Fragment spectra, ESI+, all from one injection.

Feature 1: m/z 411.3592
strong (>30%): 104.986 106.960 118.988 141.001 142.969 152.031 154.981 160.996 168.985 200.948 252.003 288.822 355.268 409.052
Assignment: Ion formula probably C29H47O+. Possibly formed in the source. It comes off at 9.4 min.

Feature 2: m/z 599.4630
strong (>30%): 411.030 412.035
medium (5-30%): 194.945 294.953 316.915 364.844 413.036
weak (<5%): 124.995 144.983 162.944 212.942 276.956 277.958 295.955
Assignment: Ion formula probably C38H63O5+. A better scan would help confirm this. Some main peaks are unassigned, so the spectrum may be mixed. It comes off at 9.4 min.

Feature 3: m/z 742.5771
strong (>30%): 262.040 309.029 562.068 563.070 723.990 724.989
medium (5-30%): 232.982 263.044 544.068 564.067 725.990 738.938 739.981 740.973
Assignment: Ion formula probably C42H80NO9+. A better scan would help confirm this. Some main peaks are unassigned, so the spectrum may be mixed. It comes off at 9.2 min.

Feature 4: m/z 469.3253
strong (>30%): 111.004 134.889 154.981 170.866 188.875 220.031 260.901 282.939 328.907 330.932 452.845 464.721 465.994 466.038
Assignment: Ion formula probably C28H46NaO4+. Another ion of the same compound would help confirm this. It comes off at 9.3 min.

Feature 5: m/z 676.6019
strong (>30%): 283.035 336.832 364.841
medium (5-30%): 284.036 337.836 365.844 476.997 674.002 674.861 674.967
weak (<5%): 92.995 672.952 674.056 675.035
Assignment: Likely inorganic or metal-containing ion. It comes off at 9.2 min.

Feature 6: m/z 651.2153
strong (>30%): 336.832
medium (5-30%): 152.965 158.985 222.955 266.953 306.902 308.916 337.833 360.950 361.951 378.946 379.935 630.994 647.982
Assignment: Ion formula probably C36H36NaO10+. A better scan would help confirm this. Some main peaks are unassigned, so the spectrum may be mixed. It comes off at 9.2 min.

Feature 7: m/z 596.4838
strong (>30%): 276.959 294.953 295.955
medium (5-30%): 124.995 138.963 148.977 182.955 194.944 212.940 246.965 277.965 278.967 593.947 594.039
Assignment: Ion formula probably C35H66NO6+. A better scan would help confirm this. Some main peaks are unassigned, so the spectrum may be mixed. It comes off at 9.3 min.

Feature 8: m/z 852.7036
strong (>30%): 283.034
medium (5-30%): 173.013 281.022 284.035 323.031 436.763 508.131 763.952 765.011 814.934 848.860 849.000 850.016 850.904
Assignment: Ion formula probably C54H94NO6+. A better scan would help confirm this. It comes off at 9.2 min.

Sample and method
Source: Homo sapiens
MS platform: maXis
Sample metadata: material: skin swab
Title: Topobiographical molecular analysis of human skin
